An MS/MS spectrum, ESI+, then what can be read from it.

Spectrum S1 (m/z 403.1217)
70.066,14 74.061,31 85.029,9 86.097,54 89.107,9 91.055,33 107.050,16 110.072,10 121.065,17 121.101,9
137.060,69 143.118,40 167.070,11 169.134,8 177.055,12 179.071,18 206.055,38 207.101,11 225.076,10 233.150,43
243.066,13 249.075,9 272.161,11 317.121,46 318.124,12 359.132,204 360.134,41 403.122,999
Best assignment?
Precursor loses CO2 to 359.132. Small ions: 121.065 C8H9O+, 107.050 C7H7O+, 91.055 C7H7+, 86.097 C5H12N+, 74.061 C3H8NO+, 70.066 C4H8N+. Commonly read as 91.055 (benzyl or tropylium), 86.097 (leucine or isoleucine immonium), though other structures fit. tR 9.2 min.

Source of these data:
Species: Cyrtopodium glutiniferum
Instrument: Q Exactive Plus
Preparation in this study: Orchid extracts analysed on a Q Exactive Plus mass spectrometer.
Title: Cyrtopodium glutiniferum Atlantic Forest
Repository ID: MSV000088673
